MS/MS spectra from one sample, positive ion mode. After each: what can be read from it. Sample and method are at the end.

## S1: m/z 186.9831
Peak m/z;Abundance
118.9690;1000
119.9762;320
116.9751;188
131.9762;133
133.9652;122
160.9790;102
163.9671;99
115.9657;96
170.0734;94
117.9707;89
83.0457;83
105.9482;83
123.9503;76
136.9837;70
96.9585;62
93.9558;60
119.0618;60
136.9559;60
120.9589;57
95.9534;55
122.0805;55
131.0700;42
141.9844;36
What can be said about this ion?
Ranked ion formulas (unconfirmed): C5H3N2O4S+ (46% of fragment height). Retention 5.2 min.

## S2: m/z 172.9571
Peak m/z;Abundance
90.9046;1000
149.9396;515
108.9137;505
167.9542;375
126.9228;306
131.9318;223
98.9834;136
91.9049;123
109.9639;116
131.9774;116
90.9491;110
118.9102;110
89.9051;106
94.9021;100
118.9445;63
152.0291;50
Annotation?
Likely inorganic or metal-containing ion. A better scan would help confirm this. Retention 4.9 min.

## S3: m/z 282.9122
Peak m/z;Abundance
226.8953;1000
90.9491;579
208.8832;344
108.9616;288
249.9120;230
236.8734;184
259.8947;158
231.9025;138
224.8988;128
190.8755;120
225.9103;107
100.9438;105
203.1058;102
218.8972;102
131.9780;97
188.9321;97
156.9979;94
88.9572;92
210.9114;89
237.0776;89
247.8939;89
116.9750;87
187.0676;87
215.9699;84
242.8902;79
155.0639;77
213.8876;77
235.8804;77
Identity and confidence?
Losses from the precursor: C2H6O to 236.8734, CH2O2 + H2O to 218.8972. Retention 4.8 min.

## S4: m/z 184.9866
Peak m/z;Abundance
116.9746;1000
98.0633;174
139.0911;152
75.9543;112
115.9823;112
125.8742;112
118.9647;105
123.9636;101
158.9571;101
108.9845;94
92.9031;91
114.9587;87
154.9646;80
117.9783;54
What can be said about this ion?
Likely inorganic or metal-containing ion. A better scan would help confirm this. Retention 4.7 min.

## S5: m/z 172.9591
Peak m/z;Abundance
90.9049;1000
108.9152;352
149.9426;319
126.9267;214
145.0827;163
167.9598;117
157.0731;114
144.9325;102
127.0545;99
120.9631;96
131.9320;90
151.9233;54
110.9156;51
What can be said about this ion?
Likely inorganic or metal-containing ion. Retention 4.6 min.

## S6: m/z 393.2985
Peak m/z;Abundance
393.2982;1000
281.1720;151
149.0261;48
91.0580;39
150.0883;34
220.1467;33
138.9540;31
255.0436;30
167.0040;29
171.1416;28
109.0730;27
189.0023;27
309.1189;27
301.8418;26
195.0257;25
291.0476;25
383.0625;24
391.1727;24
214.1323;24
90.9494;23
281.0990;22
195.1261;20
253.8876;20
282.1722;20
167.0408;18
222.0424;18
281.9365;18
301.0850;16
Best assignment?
Best ion formula, uncertain: C22H42NaO4+. Another ion of the same compound would help confirm this. Retention 4.7 min.

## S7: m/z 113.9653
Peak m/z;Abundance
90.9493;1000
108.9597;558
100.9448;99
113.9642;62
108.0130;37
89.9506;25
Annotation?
Reads as iron adduct ion (FeC2H4NO+). Retention 5.1 min.

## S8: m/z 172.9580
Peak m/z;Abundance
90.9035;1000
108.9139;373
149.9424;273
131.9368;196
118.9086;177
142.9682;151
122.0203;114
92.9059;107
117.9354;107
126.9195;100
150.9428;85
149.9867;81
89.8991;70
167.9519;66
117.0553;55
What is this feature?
Likely inorganic or metal-containing ion. Retention 4.9 min.

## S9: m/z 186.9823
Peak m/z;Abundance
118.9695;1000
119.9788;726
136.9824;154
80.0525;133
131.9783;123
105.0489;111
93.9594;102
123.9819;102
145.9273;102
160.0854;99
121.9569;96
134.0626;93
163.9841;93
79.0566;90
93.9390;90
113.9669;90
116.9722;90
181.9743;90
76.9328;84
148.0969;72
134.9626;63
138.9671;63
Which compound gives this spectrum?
Ranked ion formulas (unconfirmed): C5H3N2O4S+ (46% of fragment height). Retention 5.3 min.

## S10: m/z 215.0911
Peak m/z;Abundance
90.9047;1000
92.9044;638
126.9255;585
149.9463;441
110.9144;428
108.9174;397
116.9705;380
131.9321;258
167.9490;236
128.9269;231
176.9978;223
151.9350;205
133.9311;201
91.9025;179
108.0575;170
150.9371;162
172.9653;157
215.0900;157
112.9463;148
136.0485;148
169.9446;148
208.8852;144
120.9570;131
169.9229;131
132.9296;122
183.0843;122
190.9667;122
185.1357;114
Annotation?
Likely inorganic or metal-containing ion. A better scan would help confirm this. Retention 5.2 min.

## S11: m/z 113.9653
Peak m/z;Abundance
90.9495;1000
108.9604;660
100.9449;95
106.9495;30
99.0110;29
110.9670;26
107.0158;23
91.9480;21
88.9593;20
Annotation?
Reads as iron adduct ion (FeC2H4NO+). Retention 5.1 min.

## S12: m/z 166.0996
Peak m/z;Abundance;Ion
124.0882;1000;C6H10N3+
142.9681;228;
83.0627;201;C4H7N2+
125.0909;143;
149.0771;135;
107.0645;98;
148.0943;91;
121.0808;89;
119.9549;83;
84.0504;77;
101.9414;70;
135.0551;70;C7H7N2O+
123.0907;68;
166.1018;68;
138.0308;66;
127.0562;60;
103.9576;56;
136.0881;54;C7H10N3+
123.0262;25;
131.9758;25;
Annotation?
C8H12N3O+; most likely C8H11N3O as [M+H]+. No structure assigned. A better scan would help confirm this. Retention 5.0 min.

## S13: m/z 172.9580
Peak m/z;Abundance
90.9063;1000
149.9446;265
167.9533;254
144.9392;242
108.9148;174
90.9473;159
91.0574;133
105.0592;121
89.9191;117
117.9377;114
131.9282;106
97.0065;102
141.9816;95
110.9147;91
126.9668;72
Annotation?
Likely inorganic or metal-containing ion. Retention 4.8 min.

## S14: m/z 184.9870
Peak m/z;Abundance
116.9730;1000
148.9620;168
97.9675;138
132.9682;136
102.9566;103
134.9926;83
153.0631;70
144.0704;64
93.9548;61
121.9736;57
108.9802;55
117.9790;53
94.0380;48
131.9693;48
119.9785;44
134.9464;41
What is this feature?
Likely inorganic or metal-containing ion. A better scan would help confirm this. Retention 5.1 min.

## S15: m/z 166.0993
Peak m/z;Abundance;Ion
124.0868;1000;C6H10N3+
148.0889;283;C8H10N3+
119.9512;227;
107.0613;176;C6H7N2+
166.1028;124;
142.9669;122;
123.0809;110;
84.0447;108;C4H6NO+
83.0617;106;C4H7N2+
125.0714;95;C6H9N2O+
123.0961;91;
95.0540;90;
101.9426;90;
106.9504;75;
122.0611;71;C7H8NO+
149.9911;68;
150.0563;66;
124.0505;59;C5H6N3O+
77.0387;55;C6H5+
137.9656;48;
129.9469;46;
149.0355;42;
103.9600;24;
152.0010;22;
Best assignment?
Best ion formula, uncertain: C8H12N3O+. A better scan would help confirm this. Retention 5.0 min.
Structure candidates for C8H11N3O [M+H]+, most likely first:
  CC(=O)Nc1cnc(C)nc1C (in silico) 5%
  N-(2,5-dimethylpyrimidin-4-yl)acetamide, CC(=O)Nc1nc(C)ncc1C (in silico) 4%
  N-(4,6-dimethylpyrimidin-2-yl)acetamide, CC(=O)Nc1nc(C)cc(C)n1 4%
  1-(4,6-dimethyl-1,3,5-triazin-2-yl)propan-2-one, CC(=O)Cc1nc(C)nc(C)n1 4%
  other 83%

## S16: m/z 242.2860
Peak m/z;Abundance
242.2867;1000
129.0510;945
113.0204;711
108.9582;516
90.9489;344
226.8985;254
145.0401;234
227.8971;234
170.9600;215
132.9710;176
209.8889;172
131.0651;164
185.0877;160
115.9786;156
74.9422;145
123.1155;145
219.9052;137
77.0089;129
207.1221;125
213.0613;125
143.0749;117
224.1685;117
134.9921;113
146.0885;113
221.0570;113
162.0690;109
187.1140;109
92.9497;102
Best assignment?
Best ion formula, uncertain: C16H36N+. A better scan would help confirm this. Some main peaks are unassigned, so the spectrum may be mixed. Retention 5.1 min.

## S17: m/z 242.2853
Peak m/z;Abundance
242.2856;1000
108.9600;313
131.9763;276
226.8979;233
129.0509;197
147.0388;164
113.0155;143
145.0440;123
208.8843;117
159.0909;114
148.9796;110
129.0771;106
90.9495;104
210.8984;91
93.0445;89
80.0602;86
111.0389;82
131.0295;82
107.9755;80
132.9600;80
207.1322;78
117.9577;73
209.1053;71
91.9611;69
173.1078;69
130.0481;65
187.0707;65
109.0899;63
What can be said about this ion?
Best ion formula, uncertain: C16H36N+. Some main peaks are unassigned, so the spectrum may be mixed. Retention 5.1 min.

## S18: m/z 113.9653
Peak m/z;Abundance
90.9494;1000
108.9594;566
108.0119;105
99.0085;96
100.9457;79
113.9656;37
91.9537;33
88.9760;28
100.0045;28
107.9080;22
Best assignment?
Reads as iron adduct ion (FeC2H4NO+). Retention 5.1 min.

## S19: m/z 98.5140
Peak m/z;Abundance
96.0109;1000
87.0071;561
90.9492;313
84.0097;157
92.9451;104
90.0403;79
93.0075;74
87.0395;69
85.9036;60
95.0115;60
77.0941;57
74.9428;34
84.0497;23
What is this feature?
No confident match or formula. Retention 5.2 min.

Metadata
MS platform: maXis
This injection: run type: pooled QC
Dataset: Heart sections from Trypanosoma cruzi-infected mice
Keywords: Trypanosoma cruzi, Chagas disease, heart sections, cell culture, parasite, acute
